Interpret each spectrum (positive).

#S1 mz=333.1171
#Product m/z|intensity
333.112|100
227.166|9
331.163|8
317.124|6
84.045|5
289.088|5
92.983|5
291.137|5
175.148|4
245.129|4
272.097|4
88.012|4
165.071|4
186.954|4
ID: Ion formula probably C12H22NaO9+. This scan alone may not settle the call. RT = 128 s

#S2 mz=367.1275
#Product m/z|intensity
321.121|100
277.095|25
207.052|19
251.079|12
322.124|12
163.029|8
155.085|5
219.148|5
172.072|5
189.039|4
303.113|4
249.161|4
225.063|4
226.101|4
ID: Ion formula probably C20H19N2O5+. This scan alone may not settle the call. RT = 131 s.
Peak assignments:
- 155.085 = C12H11+
- 251.079 = C15H11N2O2+
- 277.095 = C17H13N2O2+ (loss of C3H6O3)
- 303.113 = C19H15N2O2+ (loss of CH2O2 + H2O)
- 321.121 = C19H17N2O3+ (loss of CH2O2)

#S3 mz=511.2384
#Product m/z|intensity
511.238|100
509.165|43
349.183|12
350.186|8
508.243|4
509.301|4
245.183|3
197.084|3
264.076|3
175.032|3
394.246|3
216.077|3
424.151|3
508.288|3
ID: Ion formula probably C20H40NaO13+. Another ion of the same compound would help confirm this. RT = 137 s

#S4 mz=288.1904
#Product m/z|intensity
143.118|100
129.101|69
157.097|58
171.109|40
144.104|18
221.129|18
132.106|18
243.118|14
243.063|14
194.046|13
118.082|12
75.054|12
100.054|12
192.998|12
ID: Ion formula probably C13H26N3O4+. This scan alone may not settle the call. RT = 137 s.
Chance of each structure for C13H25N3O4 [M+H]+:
- 0.11 Leu-Gly-Val, CC(C)CC(N)C(=O)NCC(=O)NC(C(=O)O)C(C)C
- 0.09 Gly-Ile-Val, CCC(C)C(NC(=O)CN)C(=O)NC(C(=O)O)C(C)C
- 0.08 Gly-Leu-Val, CC(C)CC(NC(=O)CN)C(=O)NC(C(=O)O)C(C)C
- 0.03 Gly-Val-Leu, CC(C)CC(NC(=O)C(NC(=O)CN)C(C)C)C(=O)O
- 0.69 none of these
Peak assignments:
- 75.054 = C2H7N2O+
- 129.101 = C6H13N2O+
- 143.118 = C7H15N2O+
- 157.097 = C7H13N2O2+
- 221.129 = C12H17N2O2+ (loss of CH9NO2)

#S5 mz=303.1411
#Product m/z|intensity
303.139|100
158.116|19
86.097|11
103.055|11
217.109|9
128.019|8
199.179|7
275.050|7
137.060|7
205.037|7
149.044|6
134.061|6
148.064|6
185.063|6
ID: Fragments with one fitting formula: 103.055 C8H7+, 86.097 C5H12N+. No confident formula. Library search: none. RT = 123 s

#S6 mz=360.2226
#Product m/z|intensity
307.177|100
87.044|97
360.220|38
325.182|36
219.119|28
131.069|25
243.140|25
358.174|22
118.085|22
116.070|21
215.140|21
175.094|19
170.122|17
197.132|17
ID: Fragments with one fitting formula: 118.085 C5H12NO2+, 116.070 C5H10NO2+, 87.044 C4H7O2+. No confident formula. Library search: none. RT = 135 s

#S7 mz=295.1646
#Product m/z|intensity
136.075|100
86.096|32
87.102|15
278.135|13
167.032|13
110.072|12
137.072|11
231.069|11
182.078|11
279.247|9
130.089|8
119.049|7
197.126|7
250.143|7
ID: Likely H-Leu-Tyr-OH, CC(C)CC(N)C(=O)NC(Cc1ccc(O)cc1)C(=O)O or a close isomer (C15H22N2O4, [M+H]+). Likely class: Carboxylic acids and derivatives. RT = 138 s.
Chance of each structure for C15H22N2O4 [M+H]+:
- 0.09 H-Leu-Tyr-OH, CC(C)CC(N)C(=O)NC(Cc1ccc(O)cc1)C(=O)O
- 0.05 H-Tyr-Leu-OH, CC(C)CC(NC(=O)C(N)Cc1ccc(O)cc1)C(=O)O
- 0.04 H-Tyr-Ile-OH, CCC(C)C(NC(=O)C(N)Cc1ccc(O)cc1)C(=O)O
- 0.82 none of these
Peak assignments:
- 86.096 = C5H12N+
- 119.049 = C8H7O+
- 136.075 = C8H10NO+
- 137.072 = C7H9N2O+
- 167.032 = C8H7O4+
- 197.126 = C10H17N2O2+ (loss of C5H6O2)
- 250.143 = C14H20NO3+ (loss of CH3NO)
- 278.135 = C15H20NO4+ (loss of NH3)

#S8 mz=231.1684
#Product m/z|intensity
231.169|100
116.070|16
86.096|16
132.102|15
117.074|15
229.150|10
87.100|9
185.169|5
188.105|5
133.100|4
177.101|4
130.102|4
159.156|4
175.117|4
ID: Ion formula C11H23N2O3+; adduct and structure open. This scan alone may not settle the call. RT = 120 s

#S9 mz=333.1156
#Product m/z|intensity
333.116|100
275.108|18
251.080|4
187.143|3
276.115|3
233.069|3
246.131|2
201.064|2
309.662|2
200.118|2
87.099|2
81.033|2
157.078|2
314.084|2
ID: Ion formula probably C12H22NaO9+. This scan alone may not settle the call. RT = 134 s.
Peak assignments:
- 81.033 = C5H5O+
- 275.108 = C10H20NaO7+ (loss of C2H2O2)
- 333.116 = C12H22NaO9+ (precursor)

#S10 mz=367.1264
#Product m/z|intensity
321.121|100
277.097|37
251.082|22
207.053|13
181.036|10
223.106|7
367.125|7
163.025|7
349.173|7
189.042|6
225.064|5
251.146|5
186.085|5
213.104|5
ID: Ion formula probably C20H19N2O5+. This scan alone may not settle the call. RT = 130 s.
Peak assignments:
- 207.053 = C13H7N2O+
- 225.064 = C13H9N2O2+
- 251.082 = C15H11N2O2+
- 277.097 = C17H13N2O2+ (loss of C3H6O3)
- 321.121 = C19H17N2O3+ (loss of CH2O2)
- 367.125 = C20H19N2O5+ (precursor)

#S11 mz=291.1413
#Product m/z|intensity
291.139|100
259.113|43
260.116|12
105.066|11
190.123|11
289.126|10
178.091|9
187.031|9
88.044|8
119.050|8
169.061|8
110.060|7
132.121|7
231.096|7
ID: Ion formula probably C16H20NO4+. What was isolated is the M+1 isotope of that ion. RT = 123 s

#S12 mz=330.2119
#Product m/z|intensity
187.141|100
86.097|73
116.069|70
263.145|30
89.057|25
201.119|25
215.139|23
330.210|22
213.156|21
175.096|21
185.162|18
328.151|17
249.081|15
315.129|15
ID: Fragments with one fitting formula: 116.069 C5H10NO2+, 86.097 C5H12N+. No confident formula. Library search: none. RT = 138 s

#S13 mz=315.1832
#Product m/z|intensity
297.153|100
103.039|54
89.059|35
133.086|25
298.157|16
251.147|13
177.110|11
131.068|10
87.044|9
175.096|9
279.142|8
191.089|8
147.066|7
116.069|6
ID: Likely magnesium adduct ion: MgC15H31O3S+. RT = 132 s

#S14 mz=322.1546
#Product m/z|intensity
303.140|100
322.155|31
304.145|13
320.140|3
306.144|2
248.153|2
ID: Ion formula probably C19H20N3O2+. This scan alone may not settle the call. RT = 123 s

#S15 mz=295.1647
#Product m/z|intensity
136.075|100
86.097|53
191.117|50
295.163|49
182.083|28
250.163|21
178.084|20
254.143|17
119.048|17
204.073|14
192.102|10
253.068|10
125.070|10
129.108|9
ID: Tentatively H-Leu-Tyr-OH, CC(C)CC(N)C(=O)NC(Cc1ccc(O)cc1)C(=O)O or a related isomer (C15H22N2O4, [M+H]+). Likely class: Carboxylic acids and derivatives. RT = 128 s.
Peak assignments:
- 86.097 = C5H12N+
- 119.048 = C8H7O+
- 125.070 = C6H9N2O+
- 136.075 = C8H10NO+
- 191.117 = C11H15N2O+
- 192.102 = C11H14NO2+
- 295.163 = C15H23N2O4+ (precursor)

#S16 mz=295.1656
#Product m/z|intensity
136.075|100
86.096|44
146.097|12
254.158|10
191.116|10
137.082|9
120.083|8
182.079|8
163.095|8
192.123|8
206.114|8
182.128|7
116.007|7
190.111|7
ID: Tentatively H-Leu-Tyr-OH, CC(C)CC(N)C(=O)NC(Cc1ccc(O)cc1)C(=O)O or a related isomer (C15H22N2O4, [M+H]+). Likely class: Carboxylic acids and derivatives. RT = 127 s.
Chance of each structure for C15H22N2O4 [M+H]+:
- 0.07 H-Leu-Tyr-OH, CC(C)CC(N)C(=O)NC(Cc1ccc(O)cc1)C(=O)O
- 0.07 H-Tyr-Leu-OH, CC(C)CC(NC(=O)C(N)Cc1ccc(O)cc1)C(=O)O
- 0.03 H-Tyr-Ile-OH, CCC(C)C(NC(=O)C(N)Cc1ccc(O)cc1)C(=O)O
- 0.03 Ile-Tyr, CCC(C)C(N)C(=O)NC(Cc1ccc(O)cc1)C(=O)O
- 0.80 none of these
Peak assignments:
- 86.096 = C5H12N+
- 136.075 = C8H10NO+
- 137.082 = C5H13O4+
- 146.097 = C10H12N+
- 163.095 = C7H15O4+
- 191.116 = C11H15N2O+
- 192.123 = C8H18NO4+

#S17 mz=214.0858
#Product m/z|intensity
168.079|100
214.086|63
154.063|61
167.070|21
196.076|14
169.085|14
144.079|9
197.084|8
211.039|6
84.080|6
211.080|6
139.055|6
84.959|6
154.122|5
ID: Likely formula C13H11NO2 ([M+H]+, ion C13H12NO2+). This scan alone may not settle the call. RT = 134 s.
Peak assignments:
- 139.055 = C11H7+ (loss of C2H5NO2)
- 144.079 = C10H10N+ (loss of C3H2O2)
- 154.063 = C11H8N+ (loss of C2H4O2)
- 168.079 = C12H10N+ (loss of CH2O2)
- 196.076 = C13H10NO+ (loss of H2O)
- 214.086 = C13H12NO2+ (precursor)

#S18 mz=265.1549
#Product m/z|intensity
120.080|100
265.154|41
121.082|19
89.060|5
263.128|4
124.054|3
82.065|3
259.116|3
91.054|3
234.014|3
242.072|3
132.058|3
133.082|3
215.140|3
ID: Tentatively Phenylalanylvaline, CC(C)C(NC(=O)C(N)Cc1ccccc1)C(=O)O or a related isomer (C14H20N2O3, [M+H]+). RT = 131 s.
Chance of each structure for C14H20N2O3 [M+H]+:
- 0.23 Phenylalanylvaline, CC(C)C(NC(=O)C(N)Cc1ccccc1)C(=O)O
- 0.77 none of these
Peak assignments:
- 120.080 = C8H10N+
- 265.154 = C14H21N2O3+ (precursor)

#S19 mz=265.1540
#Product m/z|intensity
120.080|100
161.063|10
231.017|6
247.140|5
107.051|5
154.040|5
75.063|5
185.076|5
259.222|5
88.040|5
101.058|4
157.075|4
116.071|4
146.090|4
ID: Likely formula C14H20N2O3 ([M+H]+, ion C14H21N2O3+). RT = 129 s.
Peak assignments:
- 88.040 = C3H6NO2+
- 101.058 = C5H9O2+
- 120.080 = C8H10N+

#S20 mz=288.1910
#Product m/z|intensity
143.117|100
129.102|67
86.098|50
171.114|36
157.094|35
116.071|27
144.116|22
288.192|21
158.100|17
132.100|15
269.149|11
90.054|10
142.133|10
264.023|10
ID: Likely formula C13H25N3O4 ([M+H]+, ion C13H26N3O4+). RT = 139 s.
Chance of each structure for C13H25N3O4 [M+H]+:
- 0.22 Gly-Ile-Val, CCC(C)C(NC(=O)CN)C(=O)NC(C(=O)O)C(C)C
- 0.16 Gly-Leu-Val, CC(C)CC(NC(=O)CN)C(=O)NC(C(=O)O)C(C)C
- 0.05 Gly-Val-Leu, CC(C)CC(NC(=O)C(NC(=O)CN)C(C)C)C(=O)O
- 0.57 none of these
Peak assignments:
- 86.098 = C5H12N+
- 90.054 = C3H8NO2+
- 116.071 = C5H10NO2+
- 129.102 = C6H13N2O+
- 142.133 = C7H16N3+
- 143.117 = C7H15N2O+
- 288.192 = C13H26N3O4+ (precursor)

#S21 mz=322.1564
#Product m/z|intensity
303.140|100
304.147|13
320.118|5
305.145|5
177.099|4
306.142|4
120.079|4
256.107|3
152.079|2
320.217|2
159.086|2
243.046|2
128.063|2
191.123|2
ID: Ion formula probably C19H20N3O2+. This scan alone may not settle the call. RT = 121 s

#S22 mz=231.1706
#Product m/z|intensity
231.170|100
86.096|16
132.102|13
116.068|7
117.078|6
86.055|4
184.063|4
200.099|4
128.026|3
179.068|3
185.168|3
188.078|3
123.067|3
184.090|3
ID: Likely formula C11H22N2O3 ([M+H]+, ion C11H23N2O3+). RT = 121 s

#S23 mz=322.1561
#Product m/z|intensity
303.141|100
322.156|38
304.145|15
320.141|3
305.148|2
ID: Ion formula probably C19H20N3O2+. This scan alone may not settle the call. RT = 124 s

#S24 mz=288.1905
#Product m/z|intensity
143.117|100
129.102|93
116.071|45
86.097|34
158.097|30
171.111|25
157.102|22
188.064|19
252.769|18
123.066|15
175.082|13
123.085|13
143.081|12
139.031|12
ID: Ion formula probably C13H26N3O4+. This scan alone may not settle the call. RT = 138 s.
Chance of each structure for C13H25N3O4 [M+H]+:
- 0.11 Leu-Gly-Val, CC(C)CC(N)C(=O)NCC(=O)NC(C(=O)O)C(C)C
- 0.09 Gly-Ile-Val, CCC(C)C(NC(=O)CN)C(=O)NC(C(=O)O)C(C)C
- 0.08 Gly-Leu-Val, CC(C)CC(NC(=O)CN)C(=O)NC(C(=O)O)C(C)C
- 0.03 Gly-Val-Leu, CC(C)CC(NC(=O)C(NC(=O)CN)C(C)C)C(=O)O
- 0.69 none of these
Peak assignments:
- 86.097 = C5H12N+
- 116.071 = C5H10NO2+
- 123.066 = C4H11O4+
- 129.102 = C6H13N2O+
- 143.081 = C6H11N2O2+
- 143.117 = C7H15N2O+
- 158.097 = C11H12N+
- 188.064 = C6H10N3O4+

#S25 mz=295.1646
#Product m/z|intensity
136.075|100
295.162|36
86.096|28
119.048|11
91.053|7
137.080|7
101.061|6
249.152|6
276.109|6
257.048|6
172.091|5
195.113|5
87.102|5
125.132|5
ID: Tentatively H-Tyr-Ile-OH, CCC(C)C(NC(=O)C(N)Cc1ccc(O)cc1)C(=O)O or a related isomer (C15H22N2O4, [M+H]+). Likely class: Carboxylic acids and derivatives. RT = 140 s.
Peak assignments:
- 86.096 = C5H12N+
- 91.053 = C7H7+
- 119.048 = C8H7O+
- 125.132 = C9H17+
- 136.075 = C8H10NO+
- 195.113 = C10H15N2O2+
- 295.162 = C15H23N2O4+ (precursor)

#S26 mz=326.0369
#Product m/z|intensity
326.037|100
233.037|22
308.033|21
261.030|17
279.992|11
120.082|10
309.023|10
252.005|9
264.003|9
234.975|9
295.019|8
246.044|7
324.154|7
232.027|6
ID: Ion formula probably C11H12N5O3S2+. RT = 125 s.
Chance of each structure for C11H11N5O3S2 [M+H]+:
- 0.39 Urothion, CSc1c(C(O)CO)sc2nc3nc(N)[nH]c(=O)c3nc12
- 0.61 none of these
Peak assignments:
- 120.082 = C8H10N+
- 232.027 = C9H6N5OS+ (loss of C2H6O2S)
- 246.044 = C10H8N5OS+ (loss of CH4O2S)
- 279.992 = C9H6N5O2S2+ (loss of C2H6O)
- 326.037 = C11H12N5O3S2+ (precursor)

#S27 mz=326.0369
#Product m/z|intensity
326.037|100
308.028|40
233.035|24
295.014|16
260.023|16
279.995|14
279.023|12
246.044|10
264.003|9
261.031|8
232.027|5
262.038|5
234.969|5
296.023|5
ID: [M+H]+ of C11H11N5O3S2, probably Urothion, CSc1c(C(O)CO)sc2nc3nc(N)[nH]c(=O)c3nc12. RT = 126 s.
Chance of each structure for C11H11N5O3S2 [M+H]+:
- 0.73 Urothion, CSc1c(C(O)CO)sc2nc3nc(N)[nH]c(=O)c3nc12
- 0.27 none of these
Peak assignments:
- 232.027 = C9H6N5OS+ (loss of C2H6O2S)
- 246.044 = C10H8N5OS+ (loss of CH4O2S)
- 260.023 = C10H6N5O2S+ (loss of CH6OS)
- 262.038 = C10H8N5O2S+ (loss of CH4OS)
- 279.995 = C9H6N5O2S2+ (loss of C2H6O)
- 308.028 = C11H10N5O2S2+ (loss of H2O)
- 326.037 = C11H12N5O3S2+ (precursor)

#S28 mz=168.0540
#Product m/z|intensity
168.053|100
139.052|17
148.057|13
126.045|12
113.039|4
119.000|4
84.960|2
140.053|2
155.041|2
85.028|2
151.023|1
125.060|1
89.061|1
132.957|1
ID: Fragments with one fitting formula: 89.061 C4H9O2+. No confident formula. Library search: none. RT = 133 s

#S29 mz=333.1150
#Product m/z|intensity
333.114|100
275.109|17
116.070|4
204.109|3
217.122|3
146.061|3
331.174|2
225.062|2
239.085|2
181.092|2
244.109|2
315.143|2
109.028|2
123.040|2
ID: Ion formula probably C12H22NaO9+. This scan alone may not settle the call. RT = 135 s

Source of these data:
Species: Homo sapiens
Acquired on: maXis impact HD
Preparation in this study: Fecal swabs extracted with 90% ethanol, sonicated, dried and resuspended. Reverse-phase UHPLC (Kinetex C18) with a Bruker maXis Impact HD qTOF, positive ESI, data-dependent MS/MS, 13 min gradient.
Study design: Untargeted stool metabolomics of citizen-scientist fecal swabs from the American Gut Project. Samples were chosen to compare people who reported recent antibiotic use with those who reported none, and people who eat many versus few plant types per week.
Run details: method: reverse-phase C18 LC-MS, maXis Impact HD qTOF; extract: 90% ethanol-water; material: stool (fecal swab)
Study: American Gut Phase 1 - Metabolomics
MassIVE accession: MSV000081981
